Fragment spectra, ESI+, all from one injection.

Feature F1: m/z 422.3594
**S > 50 %** 422.3576 [C26H48NO3+ (precursor)],140.0689 [C7H10NO2+]
**M 10–50 %** 128.0704 [C6H10NO2+],294.3113 [C20H40N+],226.9834,415.1406,320.0700
**W ≤ 10 %** 122.0593 [C7H8NO+],404.3492 [C26H46NO2+ (loss of H2O)],348.0994,154.0837 [C8H12NO2+],344.3262,95.0852 [C7H11+],166.0848 [C9H12NO2+],141.0771,262.0531,263.0816,349.1010
Annotation: Best ion formula, uncertain: C26H48NO3+. This scan alone may not settle the call. Estimated probability 0.78. Observed at 544 s.

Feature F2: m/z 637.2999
**S > 50 %** 581.2376 [C29H43O8P2+ (loss of C4H8)]
**M 10–50 %** 393.0829 [C15H23O8P2+],525.1767 [C25H35O8P2+],337.0201,582.2389,637.3031 [C33H51O8P2+ (precursor)],526.1798,469.1128 [C21H27O8P2+]
**W ≤ 10 %** 394.0847,147.1150 [C11H15+],583.2479,239.0444,338.0211,295.1027,161.1342,227.0451,356.0356,634.4694
Annotation: Best ion formula, uncertain: C33H51O8P2+. Estimated probability 0.58. Observed at 488 s.
Possible structures for C33H50O8P2 [M+H]+ (probability): CC(C)(C)c1ccc(OP2(=O)OCC3(CO2)COP(=O)(Oc2ccc(C(C)(C)C)cc2C(C)(C)C)OC3)c(C(C)(C)C)c1 (47%); none of these (53%)

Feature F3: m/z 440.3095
**S > 50 %** 440.3069 [C26H43NNaO3+ (precursor)],337.2033
**M 10–50 %** 438.2920,342.3012 [C20H40NO3+ (loss of C6H3Na)],338.2078,355.2148,98.9854,319.1939,155.0108,155.9837,327.2256 [C20H32NaO2+],143.0816,95.0828,187.1437
**W ≤ 10 %** 86.0930,123.1151,203.1748,356.2122
Annotation: Tentatively the lipid FA 20:4 amide of leucine (C26H43NO3, [M+Na]+). Another ion of the same compound would help confirm this. Estimated probability 0.66. Observed at 476 s.

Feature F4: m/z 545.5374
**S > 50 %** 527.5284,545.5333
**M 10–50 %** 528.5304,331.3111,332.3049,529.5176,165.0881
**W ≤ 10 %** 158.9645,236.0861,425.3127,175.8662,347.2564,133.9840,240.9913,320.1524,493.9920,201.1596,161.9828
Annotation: Mass differences fit H2O to 527.5284. Formula candidates: C36H69N2O+ (score 0.74, explains 45%). The first would be C36H68N2O as [M+H]+. Assuming C36H69N2O+: main product ions: 527.5284 C36H67N2+, 331.3111 C22H39N2+. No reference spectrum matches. Observed at 536 s.

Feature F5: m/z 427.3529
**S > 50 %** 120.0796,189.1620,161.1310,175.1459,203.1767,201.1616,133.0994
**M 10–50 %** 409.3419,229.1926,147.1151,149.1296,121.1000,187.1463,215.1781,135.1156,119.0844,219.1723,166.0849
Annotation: Mass differences fit H2O to 409.3419. Formula candidates: C24H47N2O4+ (score 0.74, explains 100%). The first would be C24H46N2O4 as [M+H]+. Assuming C24H47N2O4+: peaks explained: 409.3419 C24H45N2O3+, 219.1723 C15H23O+, 215.1781 C16H23+, 201.1616 C15H21+, 189.1620 C14H21+, 187.1463 C14H19+, 175.1459 C13H19+, 166.0849 C9H12NO2+, 161.1310 C12H17+, 149.1296 C6H17N2O2+, 147.1151 C11H15+, 135.1156 C10H15+, 133.0994 C10H13+, 121.1000 C9H13+, 120.0796 C8H10N+, 119.0844 C9H11+. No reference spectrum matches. Observed at 498 s.

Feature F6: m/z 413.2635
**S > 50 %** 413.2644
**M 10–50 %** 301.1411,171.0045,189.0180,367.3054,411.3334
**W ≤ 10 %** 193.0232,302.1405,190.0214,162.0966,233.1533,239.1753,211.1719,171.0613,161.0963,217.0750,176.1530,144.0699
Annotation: [M+Na]+ of C24H38O4; a weak lead is Diisooctyl phthalate, CC(C)CCCCCOC(=O)c1ccccc1C(=O)OCCCCCC(C)C or something close to it. Observed at 542 s.

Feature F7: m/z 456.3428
**S > 50 %** 120.0796 [C8H10N+]
**M 10–50 %** 166.0837 [C9H12NO2+],133.0984
**W ≤ 10 %** 121.0618,149.0602 [C9H9O2+],241.8951,191.0108,229.9562,109.0633 [C7H9O+],91.0644,184.8874,338.0835,111.1193,285.8190,291.2521,159.0738,183.1002 [C10H15O3+],374.2605
Annotation: Likely formula C29H45NO3 ([M+H]+, ion C29H46NO3+). Estimated probability 0.81. Observed at 518 s.

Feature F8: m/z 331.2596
**S > 50 %** 133.0989 [C10H13+],119.0847 [C9H11+],161.1316 [C12H17+]
**M 10–50 %** 331.2573,131.0845 [C10H11+],135.1147 [C10H15+],95.0845 [C7H11+],105.0691 [C8H9+],121.1005 [C9H13+],109.0992 [C8H13+],145.0995 [C11H13+],147.1142,149.1292,163.1441,107.0846 [C8H11+],91.0527 [C7H7+],93.0686 [C7H9+],159.1160 [C12H15+]
Annotation: Likely formula C22H34O2 ([M+H]+, ion C22H35O2+). Estimated probability 0.77. Observed at 479 s.

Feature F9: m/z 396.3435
**S > 50 %** 132.1008 [C6H14NO2+],86.0953 [C5H12N+]
**M 10–50 %** 209.1271,93.0671,95.0860 [C7H11+],121.0996 [C9H13+],266.2838 [C18H36N+],227.1422,185.0080,122.1054,377.3152,174.9888,213.1214,394.3240,189.0030
**W ≤ 10 %** 109.0987,200.0691,376.3166
Annotation: Tentatively the lipid FA 18:1 amide of leucine (C24H45NO3, [M+H]+). Estimated probability 0.61. Observed at 500 s.

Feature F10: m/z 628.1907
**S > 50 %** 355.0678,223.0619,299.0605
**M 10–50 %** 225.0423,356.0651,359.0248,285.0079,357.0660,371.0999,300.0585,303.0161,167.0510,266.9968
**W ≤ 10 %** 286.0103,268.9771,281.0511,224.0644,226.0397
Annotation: Likely siloxane background ion. Estimated probability 0.95. Observed at 529 s.

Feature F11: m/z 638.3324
**S > 50 %** 509.1824 [C25H35O7P2+]
**M 10–50 %** 279.1120,621.3060 [C33H51O7P2+ (loss of NH3)],223.0496,453.1195 [C21H27O7P2+],565.2442 [C29H43O7P2+ (loss of C4H11N)],335.1741,510.1846,271.2032 [C19H27O+],566.2490,215.1411 [C15H19O+],622.3065
**W ≤ 10 %** 454.1218,280.1183,272.2078,336.1761,297.1238,377.0880 [C15H23O7P2+]
Annotation: Tentatively CC(C)(C)c1ccc(OP2OCC3(CO2)COP(=O)(Oc2ccc(C(C)(C)C)cc2C(C)(C)C)OC3)c(C(C)(C)C)c1 (C33H50O7P2, [M+NH4]+). Estimated probability 0.53. Observed at 544 s.
Possible structures for C33H50O7P2 [M+NH4]+ (probability): CC(C)(C)c1ccc(OP2OCC3(CO2)COP(=O)(Oc2ccc(C(C)(C)C)cc2C(C)(C)C)OC3)c(C(C)(C)C)c1 (53%); none of these (47%)

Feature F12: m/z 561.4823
**S > 50 %** 561.4827 [C36H65O4+ (precursor)]
**M 10–50 %** 543.4724 [C36H63O3+ (loss of H2O)],321.2736 [C21H37O2+],307.2584 [C20H35O2+],405.3679 [C27H49O2+],109.1007 [C8H13+],95.0843 [C7H11+],391.3518 [C26H47O2+],419.3852 [C28H51O2+],293.2442 [C19H33O2+]
**W ≤ 10 %** 544.4751,335.2912 [C22H39O2+],459.3782 [C30H51O3+],123.1165 [C9H15+],279.2306 [C18H31O2+],223.1658 [C14H23O2+],149.1310 [C11H17+],477.3899 [C30H53O4+ (loss of C6H12)]
Annotation: Best ion formula, uncertain: C36H65O4+. This scan alone may not settle the call. Estimated probability 0.78. Observed at 481 s.

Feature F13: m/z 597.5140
**S > 50 %** 115.0849 [C5H11N2O+]
**M 10–50 %** 337.2834 [C20H37N2O2+],338.2702 [C20H36NO3+],116.0713 [C5H10NO2+],597.5151 [C35H69N2O5+ (precursor)],351.2983 [C21H39N2O2+],369.3073 [C21H41N2O3+],237.2186 [C16H29O+],355.2900 [C20H39N2O3+],333.2873,353.2814 [C20H37N2O3+],319.2734 [C20H35N2O+],387.3168 [C21H43N2O4+],116.0921,133.0969 [C5H13N2O2+],223.2008,352.2914,383.3195
Annotation: [M+H]+ of C35H68N2O5; a weak lead is 5-amino-2-(9-undecanoyloxynonadecanoylamino)pentanoic acid, CCCCCCCCCCC(=O)OC(CCCCCCCCCC)CCCCCCCC(=O)NC(CCCN)C(=O)O or something close to it. Estimated probability 0.52. Observed at 515 s.

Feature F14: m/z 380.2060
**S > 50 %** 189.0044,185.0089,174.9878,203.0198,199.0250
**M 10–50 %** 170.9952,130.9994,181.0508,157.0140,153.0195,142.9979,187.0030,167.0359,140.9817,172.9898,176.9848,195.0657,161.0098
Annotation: Likely metal adduct ion. Estimated probability 0.60. Observed at 502 s.

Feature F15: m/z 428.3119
**S > 50 %** 120.0792 [C8H10N+]
**M 10–50 %** 166.0845 [C9H12NO2+],428.3104 [C27H42NO3+ (precursor)]
**W ≤ 10 %** 169.0251,337.1989,112.9967,118.0841 [C5H12NO2+],426.2939,111.0820,135.1117,123.1181 [C9H15+],242.1073,149.0659,191.1125,133.0976,160.1213,95.0848 [C7H11+],124.0817
Annotation: Tentatively the lipid FA 18:2 amide of phenylalanine (C27H41NO3, [M+H]+). Estimated probability 0.50. Observed at 477 s.

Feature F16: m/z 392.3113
**S > 50 %** 140.0690 [C7H10NO2+],392.3096 [C24H42NO3+ (precursor)]
**M 10–50 %** 128.0696 [C6H10NO2+],107.0837 [C8H11+],95.0839 [C7H11+],189.1621 [C14H21+],145.0984,166.0843 [C9H12NO2+],243.2080 [C18H27+],109.1004 [C8H13+],177.1605,215.1757,203.1818,264.2636,121.0995 [C9H13+],112.0749 [C6H10NO+],297.2550 [C22H33+ (loss of C2H9NO3)],123.1179 [C9H15+]
Annotation: Ion formula C24H42NO3+; adduct and structure open. This scan alone may not settle the call. Estimated probability 0.95. Observed at 486 s.

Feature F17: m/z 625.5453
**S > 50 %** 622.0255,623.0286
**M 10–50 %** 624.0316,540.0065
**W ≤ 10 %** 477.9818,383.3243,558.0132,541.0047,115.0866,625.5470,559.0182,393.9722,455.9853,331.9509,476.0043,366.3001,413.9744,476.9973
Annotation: Best ion formula, uncertain: C37H73N2O5+. This scan alone may not settle the call. Some main peaks are unassigned, so the spectrum may be mixed. Observed at 539 s.

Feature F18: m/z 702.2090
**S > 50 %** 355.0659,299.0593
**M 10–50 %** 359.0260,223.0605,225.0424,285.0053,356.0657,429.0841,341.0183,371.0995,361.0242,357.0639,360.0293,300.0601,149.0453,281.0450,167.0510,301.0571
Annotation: Likely siloxane background ion. Estimated probability 0.95. Observed at 558 s.

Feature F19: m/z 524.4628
**S > 50 %** 262.2508 [C18H32N+]
**M 10–50 %** 280.2609 [C18H34NO+],250.2509 [C17H32N+],263.2495
**W ≤ 10 %** 281.2631,522.5957,264.2592,233.2299,251.2560,245.2191,244.2245,122.0944,135.1040,189.9988,506.4540,150.0550,151.1410,367.9554
Annotation: Tentatively the lipid Cer 32:2;O3 (C32H61NO4, [M+H]+). Estimated probability 0.51. Observed at 563 s.

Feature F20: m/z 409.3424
**S > 50 %** 203.1773 [C15H23+],121.1002 [C9H13+],133.1007 [C10H13+],175.1456 [C13H19+],161.1305 [C12H17+],109.0998 [C8H13+],147.1142,119.0851 [C9H11+],409.3413 [C24H45N2O3+ (precursor)],201.1629 [C15H21+]
**M 10–50 %** 205.1560,135.1143,107.0841 [C8H11+],149.1299 [C11H17+],123.1158 [C9H15+],163.1469 [C12H19+],177.1637 [C13H21+],159.1158 [C12H15+]
Annotation: Best ion formula, uncertain: C24H45N2O3+. Another ion of the same compound would help confirm this. Estimated probability 0.59. Observed at 499 s.

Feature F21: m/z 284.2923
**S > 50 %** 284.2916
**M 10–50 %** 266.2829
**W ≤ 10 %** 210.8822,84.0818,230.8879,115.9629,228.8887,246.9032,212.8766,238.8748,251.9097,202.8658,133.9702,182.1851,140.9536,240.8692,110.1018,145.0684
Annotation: Best ion formula, uncertain: C18H38NO+. Observed at 550 s.

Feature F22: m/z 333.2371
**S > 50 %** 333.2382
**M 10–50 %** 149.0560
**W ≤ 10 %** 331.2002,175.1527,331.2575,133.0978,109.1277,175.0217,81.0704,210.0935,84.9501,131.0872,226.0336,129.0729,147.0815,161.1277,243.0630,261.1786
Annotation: Ion formula C19H34NaO3+; adduct and structure open. Another ion of the same compound would help confirm this. Observed at 486 s.

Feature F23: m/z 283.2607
**S > 50 %** 135.1148 [C10H15+],107.0855 [C8H11+],93.0700 [C7H9+],121.1002 [C9H13+],149.1309 [C11H17+],109.1005 [C8H13+]
**M 10–50 %** 163.1474,97.0629 [C6H9O+],95.0838 [C7H11+],139.1096 [C9H15O+],111.0797 [C7H11O+],105.0711 [C8H9+],91.0523 [C7H7+],125.0913,83.0832,97.1044,195.1730 [C13H23O+ (loss of C5H12O)],127.1124 [C8H15O+]
Annotation: Likely formula C18H34O2 ([M+H]+, ion C18H35O2+). Estimated probability 0.84. Observed at 502 s.

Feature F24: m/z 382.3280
**S > 50 %** 118.0848 [C5H12NO2+]
**M 10–50 %** 95.0841 [C7H11+],109.1002 [C8H13+],135.1147 [C10H15+]
**W ≤ 10 %** 121.1002 [C9H13+],97.1008 [C7H13+],119.0913,265.2445,107.0856 [C8H11+],336.3157,94.0732,93.0665,350.3080,97.0646 [C6H9O+],380.3112,216.0324,116.0588,150.9838
Annotation: Tentatively the lipid FA 18:1 amide of norvaline (C23H43NO3, [M+H]+). Estimated probability 0.54. Observed at 488 s.

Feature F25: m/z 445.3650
**S > 50 %** 151.0744 [C9H11O2+]
**M 10–50 %** 191.1050 [C12H15O2+],165.0897 [C10H13O2+],150.0673,400.3293,205.1222 [C13H17O2+],152.0798,177.0887 [C11H13O2+],219.1309,166.0935
**W ≤ 10 %** 429.3364 [C28H45O3+ (loss of CH4)],443.3429,173.0975,189.1621 [C14H21+],427.3134,218.1274,151.0998,189.0197
Annotation: Likely formula C29H48O3 ([M+H]+, ion C29H49O3+). Estimated probability 0.70. Observed at 496 s.

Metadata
Organism: Mus musculus
Instrument: impact
Health: healthy
Extract: methanol-water (1:1)
Material: caecum tissue
Method: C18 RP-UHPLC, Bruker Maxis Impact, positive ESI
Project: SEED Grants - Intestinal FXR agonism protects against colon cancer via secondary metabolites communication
